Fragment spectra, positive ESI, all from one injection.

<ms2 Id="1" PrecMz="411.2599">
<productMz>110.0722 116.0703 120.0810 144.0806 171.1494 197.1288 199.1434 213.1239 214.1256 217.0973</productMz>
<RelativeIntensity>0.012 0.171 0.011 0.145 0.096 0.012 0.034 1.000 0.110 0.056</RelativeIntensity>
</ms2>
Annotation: [M+H]+ of C20H34N4O5; probably CC(C)C(N)C(=O)NC(C(=O)N1CCCC1C(=O)N1CCCC1C(=O)O)C(C)C or a near isomer. Likely class: Polypeptides. Elutes at 1.9 min.
Structure candidates for C20H34N4O5 [M+H]+, most likely first: CC(C)C(N)C(=O)NC(C(=O)N1CCCC1C(=O)N1CCCC1C(=O)O)C(C)C, p=77% | something else, p=23%
Annotated peaks: 217.0973 C12H13N2O2+ | 213.1239 C10H17N2O3+ | 171.1494 C9H19N2O+ | 144.0806 C10H10N+ | 116.0703 C5H10NO2+

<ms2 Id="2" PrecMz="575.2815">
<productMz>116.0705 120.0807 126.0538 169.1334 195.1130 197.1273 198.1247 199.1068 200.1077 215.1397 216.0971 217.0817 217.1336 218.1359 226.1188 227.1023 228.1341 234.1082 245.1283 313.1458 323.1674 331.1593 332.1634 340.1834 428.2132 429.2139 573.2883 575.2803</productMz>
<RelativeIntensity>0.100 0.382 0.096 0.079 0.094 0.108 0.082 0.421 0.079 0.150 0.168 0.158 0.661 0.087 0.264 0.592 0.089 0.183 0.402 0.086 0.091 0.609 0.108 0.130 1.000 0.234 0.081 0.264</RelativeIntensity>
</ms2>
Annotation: [M+H]+ of C27H38N6O8; probably NC(=O)CCC(NC(=O)C1CCCN1C(=O)C1CCCN1C(=O)C(N)Cc1ccccc1)C(=O)NC(CO)C(=O)O or a near isomer. Likely class: Polypeptides. Elutes at 1.9 min.
Structure candidates for C27H38N6O8 [M+H]+, most likely first: NC(=O)CCC(NC(=O)C1CCCN1C(=O)C1CCCN1C(=O)C(N)Cc1ccccc1)C(=O)NC(CO)C(=O)O, p=73% | something else, p=27%
Annotated peaks: 575.2803 C27H39N6O8+ (precursor) | 245.1283 C14H17N2O2+ | 234.1082 C8H16N3O5+ | 228.1341 C10H18N3O3+ | 226.1188 C10H16N3O3+ | 217.1336 C13H17N2O+ | 216.0971 C8H14N3O4+ | 215.1397 C10H19N2O3+ | 199.1068 C9H15N2O3+ | 198.1247 C9H16N3O2+ | 195.1130 C10H15N2O2+ | 169.1334 C9H17N2O+ | 120.0807 C8H10N+ | 116.0705 C5H10NO2+

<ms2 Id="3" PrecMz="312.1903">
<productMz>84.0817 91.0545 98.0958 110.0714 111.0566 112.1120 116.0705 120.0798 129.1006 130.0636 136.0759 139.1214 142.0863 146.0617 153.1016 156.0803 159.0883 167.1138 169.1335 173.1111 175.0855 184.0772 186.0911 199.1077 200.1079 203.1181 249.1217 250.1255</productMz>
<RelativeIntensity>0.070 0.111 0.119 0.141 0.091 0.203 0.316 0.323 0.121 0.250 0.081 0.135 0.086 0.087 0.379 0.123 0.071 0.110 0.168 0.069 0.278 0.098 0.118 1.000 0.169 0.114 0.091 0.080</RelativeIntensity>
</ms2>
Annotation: Small ions: 116.0705 C5H10NO2+, 112.1120 C7H14N+, 111.0566 C5H7N2O+, 98.0958 C6H12N+, 84.0817 C5H10N+. Formula candidates: C15H26N3O4+ (score 0.21, explains 96%). Elutes at 2.0 min.

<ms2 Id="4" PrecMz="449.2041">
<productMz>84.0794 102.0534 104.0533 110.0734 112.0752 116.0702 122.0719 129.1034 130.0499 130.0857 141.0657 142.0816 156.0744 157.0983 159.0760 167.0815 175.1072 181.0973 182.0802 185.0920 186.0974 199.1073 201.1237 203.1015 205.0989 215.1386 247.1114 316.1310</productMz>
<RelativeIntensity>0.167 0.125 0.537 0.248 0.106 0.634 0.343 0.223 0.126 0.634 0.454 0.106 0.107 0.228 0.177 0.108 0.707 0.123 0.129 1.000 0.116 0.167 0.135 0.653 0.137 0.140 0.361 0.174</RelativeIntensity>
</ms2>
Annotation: [M+H]+ of C18H32N4O7S; a weak lead is CSCCC(NC(=O)C(NC(=O)C(N)C(C)O)C(C)O)C(=O)N1CCCC1C(=O)O or something close to it. Elutes at 2.1 min.
Structure candidates for C18H32N4O7S [M+H]+, most likely first: CSCCC(NC(=O)C(NC(=O)C(N)C(C)O)C(C)O)C(=O)N1CCCC1C(=O)O, p=66% | something else, p=34%
Annotated peaks: 247.1114 C10H19N2O3S+ | 215.1386 C10H19N2O3+ | 203.1015 C8H15N2O4+ | 201.1237 C9H17N2O3+ | 199.1073 C9H15N2O3+ | 185.0920 C8H13N2O3+ | 182.0802 C9H12NO3+ | 181.0973 C9H13N2O2+ | 175.1072 C7H15N2O3+ | 167.0815 C8H11N2O2+ | 159.0760 C6H11N2O3+ | 157.0983 C7H13N2O2+ | 141.0657 C6H9N2O2+ | 130.0857 C6H12NO2+ | 130.0499 C5H8NO3+ | 129.1034 C6H13N2O+ | 122.0719 C6H8N3+ | 116.0702 C5H10NO2+ | 112.0752 C6H10NO+ | 104.0533 C4H10NS+ | 84.0794 C5H10N+

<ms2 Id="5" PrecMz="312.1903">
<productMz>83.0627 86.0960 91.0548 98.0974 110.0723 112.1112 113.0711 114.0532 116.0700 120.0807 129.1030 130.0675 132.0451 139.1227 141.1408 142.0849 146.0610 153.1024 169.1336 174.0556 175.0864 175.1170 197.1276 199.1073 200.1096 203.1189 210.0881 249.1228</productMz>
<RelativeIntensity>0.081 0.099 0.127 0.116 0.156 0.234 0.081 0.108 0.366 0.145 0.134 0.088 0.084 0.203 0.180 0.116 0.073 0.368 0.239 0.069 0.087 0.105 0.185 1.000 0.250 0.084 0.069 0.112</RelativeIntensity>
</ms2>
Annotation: [M+H]+ of C15H25N3O4; a weak lead is Val-pro-pro, CC(C)C(N)C(=O)N1CCCC1C(=O)N1CCCC1C(=O)O or something close to it. A better scan would help confirm this. Elutes at 2.1 min.
Structure candidates for C15H25N3O4 [M+H]+, most likely first: Val-pro-pro, CC(C)C(N)C(=O)N1CCCC1C(=O)N1CCCC1C(=O)O, p=35% | something else, p=65%
Annotated peaks: 249.1228 C13H17N2O3+ | 210.0881 C9H12N3O3+ | 203.1189 C12H15N2O+ | 199.1073 C9H15N2O3+ | 197.1276 C10H17N2O2+ | 169.1336 C9H17N2O+ | 153.1024 C8H13N2O+ | 146.0610 C9H8NO+ | 142.0849 C7H12NO2+ | 139.1227 C8H15N2+ | 132.0451 C8H6NO+ | 129.1030 C6H13N2O+ | 120.0807 C8H10N+ | 116.0700 C5H10NO2+ | 114.0532 C5H8NO2+ | 113.0711 C5H9N2O+ | 112.1112 C7H14N+ | 110.0723 C5H8N3+ | 98.0974 C6H12N+ | 91.0548 C7H7+ | 86.0960 C5H12N+

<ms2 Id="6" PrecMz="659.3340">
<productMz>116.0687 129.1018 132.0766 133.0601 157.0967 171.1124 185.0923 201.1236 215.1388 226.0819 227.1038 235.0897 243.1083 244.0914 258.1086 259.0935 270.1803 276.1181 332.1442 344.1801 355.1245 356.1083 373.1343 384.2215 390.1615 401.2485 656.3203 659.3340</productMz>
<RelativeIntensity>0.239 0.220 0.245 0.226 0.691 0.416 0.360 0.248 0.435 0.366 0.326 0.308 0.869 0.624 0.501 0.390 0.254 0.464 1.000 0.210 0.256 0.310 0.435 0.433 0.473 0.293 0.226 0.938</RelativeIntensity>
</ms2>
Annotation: Ion C27H47N8O11+, likely [M+H]+ of C27H46N8O11; structure open. A better scan would help confirm this. Elutes at 2.1 min.
Structure candidates for C27H46N8O11 [M+H]+, most likely first: CCC(C)C(N)C(=O)NCC(=O)NC(C(=O)NC(CC(N)=O)C(=O)NC(CCC(N)=O)C(=O)NC(CCC(=O)O)C(=O)O)C(C)C (in silico), p=13% | something else, p=87%
Annotated peaks: 201.1236 C9H17N2O3+ | 185.0923 C8H13N2O3+ | 171.1124 C8H15N2O2+ | 157.0967 C7H13N2O2+ | 133.0601 C4H9N2O3+ | 132.0766 C4H10N3O2+ | 129.1018 C6H13N2O+

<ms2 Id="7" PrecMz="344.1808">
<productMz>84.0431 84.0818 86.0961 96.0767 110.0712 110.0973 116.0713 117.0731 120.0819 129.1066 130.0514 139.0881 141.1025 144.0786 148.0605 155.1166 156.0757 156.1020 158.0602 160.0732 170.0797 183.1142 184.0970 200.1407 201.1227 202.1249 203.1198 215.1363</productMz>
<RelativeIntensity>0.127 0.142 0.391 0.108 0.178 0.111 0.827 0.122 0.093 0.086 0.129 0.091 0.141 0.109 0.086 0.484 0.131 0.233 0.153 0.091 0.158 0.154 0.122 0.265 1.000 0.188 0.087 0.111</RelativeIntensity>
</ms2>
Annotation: [M+H]+ of C15H25N3O6; a weak lead is Asp-Ile-Pro, CCC(C)C(NC(=O)C(N)CC(=O)O)C(=O)N1CCCC1C(=O)O or something close to it. Likely class: Carboxylic acids and derivatives. Elutes at 2.1 min.
Structure candidates for C15H25N3O6 [M+H]+, most likely first: Asp-Ile-Pro, CCC(C)C(NC(=O)C(N)CC(=O)O)C(=O)N1CCCC1C(=O)O, p=38% | Asp-Leu-Pro, CC(C)CC(NC(=O)C(N)CC(=O)O)C(=O)N1CCCC1C(=O)O, p=4% | something else, p=58%
Annotated peaks: 203.1198 C12H15N2O+ | 201.1227 C9H17N2O3+ | 200.1407 C9H18N3O2+ | 184.0970 C9H14NO3+ | 183.1142 C9H15N2O2+ | 170.0797 C8H12NO3+ | 158.0602 C10H8NO+ | 156.1020 C8H14NO2+ | 156.0757 C6H10N3O2+ | 155.1166 C8H15N2O+ | 148.0605 C5H10NO4+ | 141.1025 C7H13N2O+ | 139.0881 C7H11N2O+ | 130.0514 C5H8NO3+ | 120.0819 C8H10N+ | 116.0713 C5H10NO2+ | 110.0973 C7H12N+ | 110.0712 C5H8N3+ | 86.0961 C5H12N+ | 84.0818 C5H10N+ | 84.0431 C4H6NO+

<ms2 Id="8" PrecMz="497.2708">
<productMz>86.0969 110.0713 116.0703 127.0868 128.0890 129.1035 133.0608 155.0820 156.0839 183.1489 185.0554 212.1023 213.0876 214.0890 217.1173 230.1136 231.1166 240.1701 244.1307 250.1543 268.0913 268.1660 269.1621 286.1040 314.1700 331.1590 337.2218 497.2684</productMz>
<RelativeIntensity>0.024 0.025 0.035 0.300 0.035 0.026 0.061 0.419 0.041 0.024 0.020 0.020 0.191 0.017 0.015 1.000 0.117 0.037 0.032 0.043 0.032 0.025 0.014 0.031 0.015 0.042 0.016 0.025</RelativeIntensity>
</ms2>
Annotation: [M+H]+ of C22H36N6O7; a weak lead is CCC(C)C(NC(=O)C1CCCN1C(=O)CN)C(=O)N1CCCC1C(=O)NC(CC(N)=O)C(=O)O or something close to it. Elutes at 2.2 min.
Structure candidates for C22H36N6O7 [M+H]+, most likely first: CCC(C)C(NC(=O)C1CCCN1C(=O)CN)C(=O)N1CCCC1C(=O)NC(CC(N)=O)C(=O)O, p=30% | CC(C)CC(NC(=O)C1CCCN1C(=O)CN)C(=O)N1CCCC1C(=O)NC(CC(N)=O)C(=O)O (in silico), p=10% | something else, p=60%
Annotated peaks: 497.2684 C22H37N6O7+ (precursor) | 331.1590 C13H23N4O6+ | 250.1543 C13H20N3O2+ | 230.1136 C9H16N3O4+ | 155.0820 C7H11N2O2+ | 133.0608 C4H9N2O3+ | 127.0868 C6H11N2O+

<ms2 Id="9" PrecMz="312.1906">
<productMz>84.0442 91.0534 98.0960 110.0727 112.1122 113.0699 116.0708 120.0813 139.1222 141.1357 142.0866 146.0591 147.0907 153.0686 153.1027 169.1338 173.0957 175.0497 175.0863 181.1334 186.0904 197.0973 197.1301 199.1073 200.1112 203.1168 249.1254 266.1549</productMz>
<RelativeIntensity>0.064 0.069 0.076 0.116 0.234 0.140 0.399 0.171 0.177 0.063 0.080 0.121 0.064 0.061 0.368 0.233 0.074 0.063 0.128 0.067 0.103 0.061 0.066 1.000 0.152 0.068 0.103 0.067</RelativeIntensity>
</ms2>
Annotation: Small ions: 116.0708 C5H10NO2+, 112.1122 C7H14N+, 98.0960 C6H12N+. Formula candidates: C15H26N3O4+ (score 0.19, explains 91%). Elutes at 2.2 min.

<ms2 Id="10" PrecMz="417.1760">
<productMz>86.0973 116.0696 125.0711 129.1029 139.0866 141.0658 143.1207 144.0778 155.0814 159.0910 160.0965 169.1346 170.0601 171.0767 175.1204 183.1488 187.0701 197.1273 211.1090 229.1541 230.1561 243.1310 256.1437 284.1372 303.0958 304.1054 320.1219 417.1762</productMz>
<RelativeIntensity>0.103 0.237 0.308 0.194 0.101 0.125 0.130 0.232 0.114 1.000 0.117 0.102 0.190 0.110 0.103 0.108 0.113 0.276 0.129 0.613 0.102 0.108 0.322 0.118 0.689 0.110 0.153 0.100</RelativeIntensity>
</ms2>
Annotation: [M+H]+ of C20H24N4O6; a weak lead is O=C(O)CC(NC(=O)C(Cc1c[nH]c2ccccc12)NC(=O)C1CCCN1)C(=O)O or something close to it. Elutes at 2.2 min.
Structure candidates for C20H24N4O6 [M+H]+, most likely first: O=C(O)CC(NC(=O)C(Cc1c[nH]c2ccccc12)NC(=O)C1CCCN1)C(=O)O, p=69% | something else, p=31%
Annotated peaks: 417.1762 C20H25N4O6+ (precursor) | 320.1219 C15H18N3O5+ | 303.0958 C15H15N2O5+ | 256.1437 C15H18N3O+ | 211.1090 C10H15N2O3+ | 197.1273 C10H17N2O2+ | 187.0701 C7H11N2O4+ | 183.1488 C10H19N2O+ | 171.0767 C7H11N2O3+ | 170.0601 C11H8NO+ | 169.1346 C9H17N2O+ | 159.0910 C10H11N2+ | 155.0814 C7H11N2O2+ | 144.0778 C5H10N3O2+ | 141.0658 C6H9N2O2+ | 139.0866 C7H11N2O+ | 129.1029 C6H13N2O+ | 125.0711 C6H9N2O+ | 116.0696 C5H10NO2+ | 86.0973 C5H12N+

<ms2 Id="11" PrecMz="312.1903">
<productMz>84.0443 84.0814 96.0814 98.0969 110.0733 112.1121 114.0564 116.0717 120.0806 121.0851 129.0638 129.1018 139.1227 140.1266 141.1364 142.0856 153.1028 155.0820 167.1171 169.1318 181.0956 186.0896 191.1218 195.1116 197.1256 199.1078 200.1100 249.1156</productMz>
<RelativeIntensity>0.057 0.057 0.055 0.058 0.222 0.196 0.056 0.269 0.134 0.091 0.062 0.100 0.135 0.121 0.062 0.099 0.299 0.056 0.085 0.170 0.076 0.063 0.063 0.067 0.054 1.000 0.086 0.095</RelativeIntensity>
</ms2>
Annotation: Small ions: 121.0851 C5H13O3+, 116.0717 C5H10NO2+, 114.0564 C5H8NO2+, 112.1121 C7H14N+, 98.0969 C6H12N+, 96.0814 C6H10N+, 84.0814 C5H10N+. Formula candidates: C15H26N3O4+ (score 0.10, explains 81%). Elutes at 2.2 min.

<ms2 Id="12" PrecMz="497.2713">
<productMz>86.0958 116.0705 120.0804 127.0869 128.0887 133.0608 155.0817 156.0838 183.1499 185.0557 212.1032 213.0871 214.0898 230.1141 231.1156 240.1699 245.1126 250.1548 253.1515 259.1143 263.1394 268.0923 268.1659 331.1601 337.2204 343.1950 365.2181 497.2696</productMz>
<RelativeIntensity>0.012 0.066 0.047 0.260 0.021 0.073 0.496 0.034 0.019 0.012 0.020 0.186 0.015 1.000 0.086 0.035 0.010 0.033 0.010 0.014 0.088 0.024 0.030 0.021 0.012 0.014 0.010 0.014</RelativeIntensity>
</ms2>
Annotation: [M+H]+ of C22H36N6O7; a weak lead is CCC(C)C(NC(=O)C1CCCN1C(=O)CN)C(=O)N1CCCC1C(=O)NC(CC(N)=O)C(=O)O or something close to it. Likely class: Polypeptides. Elutes at 2.2 min.
Structure candidates for C22H36N6O7 [M+H]+, most likely first: CCC(C)C(NC(=O)C1CCCN1C(=O)CN)C(=O)N1CCCC1C(=O)NC(CC(N)=O)C(=O)O, p=30% | CC(C)CC(NC(=O)C1CCCN1C(=O)CN)C(=O)N1CCCC1C(=O)NC(CC(N)=O)C(=O)O (in silico), p=10% | something else, p=60%
Annotated peaks: 497.2696 C22H37N6O7+ (precursor) | 263.1394 C14H19N2O3+ | 230.1141 C9H16N3O4+ | 155.0817 C7H11N2O2+ | 133.0608 C4H9N2O3+ | 127.0869 C6H11N2O+ | 120.0804 C8H10N+ | 116.0705 C5H10NO2+

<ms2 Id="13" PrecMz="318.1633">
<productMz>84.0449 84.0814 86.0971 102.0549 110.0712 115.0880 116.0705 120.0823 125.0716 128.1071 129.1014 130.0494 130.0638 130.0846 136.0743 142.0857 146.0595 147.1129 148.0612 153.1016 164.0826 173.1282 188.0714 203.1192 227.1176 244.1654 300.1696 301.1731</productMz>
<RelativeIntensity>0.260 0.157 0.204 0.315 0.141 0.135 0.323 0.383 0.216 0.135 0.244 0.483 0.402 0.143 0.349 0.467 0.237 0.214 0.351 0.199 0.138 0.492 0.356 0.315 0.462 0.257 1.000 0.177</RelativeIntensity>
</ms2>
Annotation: Best ion formula, uncertain: C13H24N3O6+. A better scan would help confirm this. Elutes at 2.3 min.
Annotated peaks: 244.1654 C11H22N3O3+ | 203.1192 C12H15N2O+ | 188.0714 C11H10NO2+ | 173.1282 C8H17N2O2+ | 164.0826 C8H10N3O+ | 153.1016 C8H13N2O+ | 148.0612 C5H10NO4+ | 147.1129 C6H15N2O2+ | 146.0595 C9H8NO+ | 142.0857 C7H12NO2+ | 136.0743 C8H10NO+ | 130.0846 C6H12NO2+ | 130.0638 C9H8N+ | 130.0494 C5H8NO3+ | 129.1014 C6H13N2O+ | 128.1071 C7H14NO+ | 125.0716 C6H9N2O+ | 120.0823 C8H10N+ | 116.0705 C5H10NO2+ | 115.0880 C5H11N2O+ | 110.0712 C5H8N3+ | 102.0549 C4H8NO2+ | 86.0971 C5H12N+ | 84.0814 C5H10N+ | 84.0449 C4H6NO+

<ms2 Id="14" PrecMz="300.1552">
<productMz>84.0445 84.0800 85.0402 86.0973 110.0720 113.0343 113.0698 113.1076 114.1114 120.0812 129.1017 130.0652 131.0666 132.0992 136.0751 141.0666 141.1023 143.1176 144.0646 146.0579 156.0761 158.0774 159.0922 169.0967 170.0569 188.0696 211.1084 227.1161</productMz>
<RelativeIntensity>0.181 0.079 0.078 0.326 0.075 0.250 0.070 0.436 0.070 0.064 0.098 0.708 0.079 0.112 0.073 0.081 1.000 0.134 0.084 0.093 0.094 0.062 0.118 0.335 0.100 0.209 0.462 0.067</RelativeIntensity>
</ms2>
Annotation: Small ions: 113.1076 C6H13N2+, 86.0973 C5H12N+, 85.0402 C3H5N2O+, 84.0800 C5H10N+. Formula candidates: C13H22N3O5+ (score 0.29, explains 93%). Elutes at 2.3 min.

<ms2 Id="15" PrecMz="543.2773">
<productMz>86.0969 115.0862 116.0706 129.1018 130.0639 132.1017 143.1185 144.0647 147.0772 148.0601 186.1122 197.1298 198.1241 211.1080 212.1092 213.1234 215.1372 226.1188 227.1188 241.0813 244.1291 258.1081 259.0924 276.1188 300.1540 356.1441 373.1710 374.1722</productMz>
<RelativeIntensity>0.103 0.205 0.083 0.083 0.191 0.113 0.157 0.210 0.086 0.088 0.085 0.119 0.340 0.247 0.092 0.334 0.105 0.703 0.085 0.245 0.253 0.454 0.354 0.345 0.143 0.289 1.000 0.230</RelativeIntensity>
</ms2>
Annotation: Ion C23H39N6O9+, likely [M+H]+ of C23H38N6O9; structure open. Elutes at 2.3 min.
Annotated peaks: 276.1188 C10H18N3O6+ | 258.1081 C10H16N3O5+ | 244.1291 C10H18N3O4+ | 227.1188 C14H15N2O+ | 226.1188 C10H16N3O3+ | 213.1234 C10H17N2O3+ | 211.1080 C10H15N2O3+ | 198.1241 C9H16N3O2+ | 197.1298 C10H17N2O2+ | 186.1122 C9H16NO3+ | 147.0772 C5H11N2O3+ | 144.0647 C6H10NO3+ | 143.1185 C7H15N2O+ | 132.1017 C6H14NO2+ | 130.0639 C9H8N+ | 129.1018 C6H13N2O+ | 116.0706 C5H10NO2+ | 115.0862 C5H11N2O+ | 86.0969 C5H12N+

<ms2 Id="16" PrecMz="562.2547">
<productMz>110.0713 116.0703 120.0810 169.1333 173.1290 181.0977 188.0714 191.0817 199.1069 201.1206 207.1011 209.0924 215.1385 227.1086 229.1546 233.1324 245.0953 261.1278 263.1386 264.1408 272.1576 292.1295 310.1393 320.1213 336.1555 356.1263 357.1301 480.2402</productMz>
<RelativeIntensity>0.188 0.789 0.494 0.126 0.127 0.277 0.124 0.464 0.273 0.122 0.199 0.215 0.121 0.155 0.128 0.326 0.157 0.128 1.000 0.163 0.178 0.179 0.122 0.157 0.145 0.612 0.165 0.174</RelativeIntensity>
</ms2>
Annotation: Small ions: 116.0703 C5H10NO2+. Elutes at 2.4 min.

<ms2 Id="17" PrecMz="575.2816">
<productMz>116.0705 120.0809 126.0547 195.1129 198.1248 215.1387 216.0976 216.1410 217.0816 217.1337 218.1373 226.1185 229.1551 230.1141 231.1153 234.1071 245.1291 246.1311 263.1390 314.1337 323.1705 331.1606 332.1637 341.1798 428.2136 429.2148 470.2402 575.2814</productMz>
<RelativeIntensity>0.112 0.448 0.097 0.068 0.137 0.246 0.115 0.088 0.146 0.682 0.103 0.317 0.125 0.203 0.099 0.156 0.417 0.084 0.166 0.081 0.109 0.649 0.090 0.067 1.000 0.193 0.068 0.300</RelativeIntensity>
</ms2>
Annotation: [M+H]+ of C27H38N6O8; probably NC(=O)CCC(NC(=O)C1CCCN1C(=O)C1CCCN1C(=O)C(N)Cc1ccccc1)C(=O)NC(CO)C(=O)O or a near isomer. Likely class: Polypeptides. Elutes at 2.5 min.
Structure candidates for C27H38N6O8 [M+H]+, most likely first: NC(=O)CCC(NC(=O)C1CCCN1C(=O)C1CCCN1C(=O)C(N)Cc1ccccc1)C(=O)NC(CO)C(=O)O, p=75% | something else, p=25%
Annotated peaks: 575.2814 C27H39N6O8+ (precursor) | 470.2402 C24H32N5O5+ | 263.1390 C14H19N2O3+ | 245.1291 C14H17N2O2+ | 234.1071 C8H16N3O5+ | 230.1141 C9H16N3O4+ | 229.1551 C11H21N2O3+ | 226.1185 C10H16N3O3+ | 217.1337 C13H17N2O+ | 216.0976 C8H14N3O4+ | 215.1387 C10H19N2O3+ | 198.1248 C9H16N3O2+ | 195.1129 C10H15N2O2+ | 126.0547 C6H8NO2+ | 120.0809 C8H10N+ | 116.0705 C5H10NO2+

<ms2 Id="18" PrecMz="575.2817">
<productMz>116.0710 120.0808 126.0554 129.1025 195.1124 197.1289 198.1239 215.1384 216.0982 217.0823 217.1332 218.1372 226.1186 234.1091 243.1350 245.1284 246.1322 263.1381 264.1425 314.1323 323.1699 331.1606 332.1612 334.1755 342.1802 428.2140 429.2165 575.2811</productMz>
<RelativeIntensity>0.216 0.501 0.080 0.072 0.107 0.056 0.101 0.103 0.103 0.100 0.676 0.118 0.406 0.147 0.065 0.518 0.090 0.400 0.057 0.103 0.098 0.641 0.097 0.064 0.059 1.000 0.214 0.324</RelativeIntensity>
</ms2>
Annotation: [M+H]+ of C27H38N6O8; probably NC(=O)CCC(NC(=O)C1CCCN1C(=O)C1CCCN1C(=O)C(N)Cc1ccccc1)C(=O)NC(CO)C(=O)O or a near isomer. Likely class: Polypeptides. Elutes at 2.6 min.
Structure candidates for C27H38N6O8 [M+H]+, most likely first: NC(=O)CCC(NC(=O)C1CCCN1C(=O)C1CCCN1C(=O)C(N)Cc1ccccc1)C(=O)NC(CO)C(=O)O, p=75% | something else, p=25%
Annotated peaks: 575.2811 C27H39N6O8+ (precursor) | 245.1284 C14H17N2O2+ | 234.1091 C8H16N3O5+ | 226.1186 C10H16N3O3+ | 217.1332 C13H17N2O+ | 216.0982 C8H14N3O4+ | 215.1384 C10H19N2O3+ | 198.1239 C9H16N3O2+ | 197.1289 C10H17N2O2+ | 195.1124 C10H15N2O2+ | 129.1025 C6H13N2O+ | 126.0554 C6H8NO2+ | 120.0808 C8H10N+ | 116.0710 C5H10NO2+

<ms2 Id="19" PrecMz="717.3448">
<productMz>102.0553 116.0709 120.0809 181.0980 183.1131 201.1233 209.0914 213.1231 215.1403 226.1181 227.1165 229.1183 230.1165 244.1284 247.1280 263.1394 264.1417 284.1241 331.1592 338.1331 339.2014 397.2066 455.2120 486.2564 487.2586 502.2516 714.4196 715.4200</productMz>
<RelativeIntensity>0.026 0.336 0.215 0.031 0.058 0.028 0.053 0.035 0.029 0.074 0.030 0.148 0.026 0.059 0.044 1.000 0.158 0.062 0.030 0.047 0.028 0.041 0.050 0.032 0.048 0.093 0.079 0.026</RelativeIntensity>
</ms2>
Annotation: Ion C34H49N6O11+, likely [M+H]+ of C34H48N6O11; structure open. Elutes at 2.7 min.
Annotated peaks: 284.1241 C12H18N3O5+ | 263.1394 C14H19N2O3+ | 244.1284 C10H18N3O4+ | 226.1181 C10H16N3O3+ | 209.0914 C10H13N2O3+ | 183.1131 C9H15N2O2+ | 120.0809 C8H10N+ | 116.0709 C5H10NO2+

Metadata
Source given for the study: environmental samples
Acquired on: maXis
Preparation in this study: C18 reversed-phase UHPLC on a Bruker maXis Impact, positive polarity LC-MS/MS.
Setting: cave
Material: bacterial isolate
Project: Cave Bacteria Metabolic Profiling
